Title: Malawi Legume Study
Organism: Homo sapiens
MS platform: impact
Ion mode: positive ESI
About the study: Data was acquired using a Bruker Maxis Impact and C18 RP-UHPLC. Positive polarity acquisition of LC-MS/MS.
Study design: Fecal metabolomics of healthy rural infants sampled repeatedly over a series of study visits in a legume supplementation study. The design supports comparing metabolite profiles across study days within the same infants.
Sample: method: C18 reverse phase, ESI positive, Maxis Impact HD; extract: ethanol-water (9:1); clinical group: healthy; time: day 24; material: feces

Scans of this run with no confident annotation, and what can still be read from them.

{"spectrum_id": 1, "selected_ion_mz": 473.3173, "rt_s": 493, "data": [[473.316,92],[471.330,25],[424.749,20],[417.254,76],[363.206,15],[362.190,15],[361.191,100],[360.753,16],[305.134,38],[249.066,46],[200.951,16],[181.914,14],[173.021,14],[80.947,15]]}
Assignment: Ion formula probably C29H46O3P+. A better scan would help confirm this.

{"spectrum_id": 2, "selected_ion_mz": 454.4260, "rt_s": 494, "data": [[454.427,64,"C28H56NO3+ precursor"],[438.424,6],[437.421,24],[436.416,100,"C28H54NO2+"],[408.419,5,"C27H54NO+"],[271.320,4],[270.316,20,"C18H40N+"],[184.134,28,"C10H18NO2+"],[166.124,10,"C10H16NO+"],[138.128,11,"C9H16N+"]]}
Assignment: Tentatively 10-(octadecylamino)-10-oxodecanoic acid, CCCCCCCCCCCCCCCCCCNC(=O)CCCCCCCCC(=O)O or a related isomer (C28H55NO3, [M+H]+). Likely class: Fatty Acyls.
Possible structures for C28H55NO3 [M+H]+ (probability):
- 10-(octadecylamino)-10-oxodecanoic acid, CCCCCCCCCCCCCCCCCCNC(=O)CCCCCCCCC(=O)O, p=67%
- something else, p=33%

{"spectrum_id": 3, "selected_ion_mz": 411.3839, "rt_s": 494, "data": [[411.386,6,"C26H51O3+ precursor"],[393.362,4],[306.086,6],[285.260,6],[268.268,4],[267.261,9],[226.949,5],[219.926,5],[211.049,4],[184.077,5],[175.149,4,"C13H19+"],[127.112,23,"C8H15O+"],[110.101,9],[109.101,100,"C8H13+"]]}
Assignment: Likely formula C26H50O3 ([M+H]+, ion C26H51O3+). A better scan would help confirm this.

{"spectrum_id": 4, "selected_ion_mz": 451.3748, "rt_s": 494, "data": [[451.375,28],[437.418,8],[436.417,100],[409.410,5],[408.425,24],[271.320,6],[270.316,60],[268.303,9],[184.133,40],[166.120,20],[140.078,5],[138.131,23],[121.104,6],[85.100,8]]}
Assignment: Ion formula probably C26H52NaO4+. This ion alone may not settle the call. Much of the strong signal is not assigned to this ion.

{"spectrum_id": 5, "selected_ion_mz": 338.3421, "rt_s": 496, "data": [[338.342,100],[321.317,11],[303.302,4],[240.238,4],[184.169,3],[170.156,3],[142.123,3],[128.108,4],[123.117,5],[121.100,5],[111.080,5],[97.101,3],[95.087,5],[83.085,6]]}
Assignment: A weak lead: FA 22:1 amide, C22H43NO, [M+H]+.

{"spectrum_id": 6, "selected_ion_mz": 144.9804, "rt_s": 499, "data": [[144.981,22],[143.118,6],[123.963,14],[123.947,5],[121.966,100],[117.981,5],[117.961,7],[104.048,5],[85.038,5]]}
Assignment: Likely inorganic or metal-containing ion.

{"spectrum_id": 7, "selected_ion_mz": 166.0996, "rt_s": 505, "data": [[166.098,90,"C8H12N3O+ precursor"],[149.085,4],[125.084,6],[125.067,4],[124.087,100,"C6H10N3+"],[120.080,5],[118.084,5],[84.064,4],[84.045,13,"C4H6NO+"]]}
Assignment: Likely formula C8H11N3O ([M+H]+, ion C8H12N3O+).
Possible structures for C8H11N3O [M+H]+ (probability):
- N-(2,4-diaminophenyl)acetamide, CC(=O)Nc1ccc(N)cc1N, p=6%
- CC(=O)Nc1ccc(C)c(N)n1 (in silico), p=5%
- CC(=O)Nc1nc(N)ccc1C (in silico), p=4%
- CC(=O)Nc1cc(C)cc(N)n1 (in silico), p=4%
- something else, p=81%

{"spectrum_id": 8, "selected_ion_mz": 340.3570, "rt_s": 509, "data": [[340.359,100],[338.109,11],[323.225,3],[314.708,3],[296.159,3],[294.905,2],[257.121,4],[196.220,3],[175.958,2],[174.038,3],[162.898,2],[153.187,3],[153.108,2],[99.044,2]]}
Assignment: Ion formula probably C22H46NO+. A better scan would help confirm this.

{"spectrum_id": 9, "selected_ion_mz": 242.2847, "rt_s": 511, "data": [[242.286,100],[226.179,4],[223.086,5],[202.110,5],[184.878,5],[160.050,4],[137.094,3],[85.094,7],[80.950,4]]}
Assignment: Composition C16H36N+; not identified further.

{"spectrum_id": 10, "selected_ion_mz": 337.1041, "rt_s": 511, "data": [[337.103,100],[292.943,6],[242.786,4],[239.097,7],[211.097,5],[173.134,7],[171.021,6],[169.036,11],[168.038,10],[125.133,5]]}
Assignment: Ion formula probably C18H18NaO5+. A better scan would help confirm this.

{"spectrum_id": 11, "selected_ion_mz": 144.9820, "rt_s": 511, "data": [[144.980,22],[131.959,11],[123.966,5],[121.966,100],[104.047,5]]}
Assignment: Likely inorganic or metal-containing ion.

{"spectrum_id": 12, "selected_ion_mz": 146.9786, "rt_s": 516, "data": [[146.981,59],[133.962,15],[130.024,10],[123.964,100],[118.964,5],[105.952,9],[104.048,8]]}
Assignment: Likely inorganic or metal-containing ion.

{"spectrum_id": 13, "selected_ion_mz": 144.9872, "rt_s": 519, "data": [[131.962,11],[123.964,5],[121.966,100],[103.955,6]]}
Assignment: Likely inorganic or metal-containing ion.

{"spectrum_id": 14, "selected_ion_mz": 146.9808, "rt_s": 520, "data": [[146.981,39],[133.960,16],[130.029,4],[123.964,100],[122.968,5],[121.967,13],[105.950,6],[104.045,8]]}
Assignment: Likely inorganic or metal-containing ion.

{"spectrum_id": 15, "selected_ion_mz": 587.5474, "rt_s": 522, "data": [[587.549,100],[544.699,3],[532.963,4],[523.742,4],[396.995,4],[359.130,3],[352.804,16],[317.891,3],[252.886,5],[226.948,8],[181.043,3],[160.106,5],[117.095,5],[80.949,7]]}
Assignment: Ion formula probably C36H72N2NaO2+. This ion alone may not settle the call.

{"spectrum_id": 16, "selected_ion_mz": 565.5654, "rt_s": 523, "data": [[565.568,94,"C36H73N2O2+ precursor"],[563.387,23],[352.808,29],[327.336,39,"C20H43N2O+"],[311.317,30],[310.310,96,"C20H40NO+"],[309.328,18,"C20H41N2+"],[300.288,16,"C18H38NO2+"],[299.309,37],[282.278,100,"C18H36NO+"],[281.295,36,"C18H37N2+"],[226.947,24],[90.977,16],[81.034,21,"C5H5O+"]]}
Assignment: Ion formula probably C36H73N2O2+.
Possible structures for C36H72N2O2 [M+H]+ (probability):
- N-[2-(hexadecanoylamino)ethyl]octadecanamide, CCCCCCCCCCCCCCCCCC(=O)NCCNC(=O)CCCCCCCCCCCCCCC, p=37%
- N-[4-(hexadecanoylamino)butyl]hexadecanamide, CCCCCCCCCCCCCCCC(=O)NCCCCNC(=O)CCCCCCCCCCCCCCC, p=6%
- something else, p=57%

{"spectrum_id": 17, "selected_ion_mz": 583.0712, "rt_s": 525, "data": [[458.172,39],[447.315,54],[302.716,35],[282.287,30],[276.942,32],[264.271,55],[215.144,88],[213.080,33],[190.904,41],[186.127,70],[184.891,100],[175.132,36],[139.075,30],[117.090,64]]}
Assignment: Likely inorganic or metal-containing ion. A better scan would help confirm this.

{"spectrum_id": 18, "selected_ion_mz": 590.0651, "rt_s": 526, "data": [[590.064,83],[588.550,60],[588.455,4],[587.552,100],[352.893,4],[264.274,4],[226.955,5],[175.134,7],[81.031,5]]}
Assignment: Likely inorganic or metal-containing ion. A better scan would help confirm this.

{"spectrum_id": 19, "selected_ion_mz": 166.0974, "rt_s": 536, "data": [[166.098,100,"C8H12N3O+ precursor"],[151.012,2],[150.069,7],[148.085,8],[142.973,3],[138.031,3],[127.050,2],[125.089,6],[125.072,4,"C6H9N2O+"],[124.088,48,"C6H10N3+"],[124.047,3],[123.075,3],[120.064,5],[107.060,4,"C6H7N2+"]]}
Assignment: Ion formula probably C8H12N3O+. A better scan would help confirm this.

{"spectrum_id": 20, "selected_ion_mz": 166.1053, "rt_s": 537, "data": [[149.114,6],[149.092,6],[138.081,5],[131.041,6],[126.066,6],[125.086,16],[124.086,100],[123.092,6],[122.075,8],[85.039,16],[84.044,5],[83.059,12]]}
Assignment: No confident formula. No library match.

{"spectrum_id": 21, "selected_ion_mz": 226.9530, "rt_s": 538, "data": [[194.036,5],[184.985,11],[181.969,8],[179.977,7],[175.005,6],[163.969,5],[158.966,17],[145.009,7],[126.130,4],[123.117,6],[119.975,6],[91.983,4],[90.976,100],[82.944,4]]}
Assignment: Probably not a sample metabolite as such: salt cluster ion, C3H3O6Na4+. A better scan would help confirm this.

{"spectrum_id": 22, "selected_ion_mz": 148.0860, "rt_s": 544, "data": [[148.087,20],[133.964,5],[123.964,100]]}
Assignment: Ion formula probably C8H10N3+. This ion alone may not settle the call. Much of the strong signal is not assigned to this ion.

{"spectrum_id": 23, "selected_ion_mz": 124.0866, "rt_s": 544, "data": [[124.087,100,"C6H10N3+ precursor"],[110.948,1],[83.060,2,"C4H7N2+"]]}
Assignment: Composition C6H10N3+; not identified further. A better scan would help confirm this.

{"spectrum_id": 24, "selected_ion_mz": 166.0954, "rt_s": 544, "data": [[166.097,100,"C8H12N3O+ precursor"],[149.095,3],[148.086,5,"C8H10N3+"],[125.085,7],[124.086,71,"C6H10N3+"],[123.094,4],[84.047,3],[83.062,3],[81.042,4],[80.948,3]]}
Assignment: Likely formula C8H11N3O ([M+H]+, ion C8H12N3O+).
Possible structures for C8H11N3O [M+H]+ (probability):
- CC(=O)Nc1ccc(C)c(N)n1 (in silico), p=8%
- CC(=O)Nc1cc(C)cc(N)n1 (in silico), p=4%
- CC(=O)Nc1nc(N)ccc1C (in silico), p=3%
- something else, p=85%

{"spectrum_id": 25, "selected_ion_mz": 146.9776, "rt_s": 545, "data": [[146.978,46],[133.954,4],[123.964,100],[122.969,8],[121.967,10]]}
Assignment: Likely inorganic or metal-containing ion.

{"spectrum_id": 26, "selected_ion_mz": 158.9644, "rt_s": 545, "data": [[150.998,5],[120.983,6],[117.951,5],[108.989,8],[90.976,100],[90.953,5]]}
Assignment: Probably not a sample metabolite as such: salt cluster ion, C2H2O4Na3+.

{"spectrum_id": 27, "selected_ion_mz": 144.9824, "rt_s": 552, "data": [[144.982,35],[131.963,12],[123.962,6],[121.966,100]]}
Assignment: Likely inorganic or metal-containing ion.

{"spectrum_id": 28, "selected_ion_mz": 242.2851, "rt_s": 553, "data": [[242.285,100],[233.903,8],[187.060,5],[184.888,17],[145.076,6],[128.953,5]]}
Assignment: Ion formula probably C16H36N+.

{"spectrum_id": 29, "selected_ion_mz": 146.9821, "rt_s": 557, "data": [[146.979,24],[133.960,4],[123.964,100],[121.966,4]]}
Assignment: Likely inorganic or metal-containing ion.
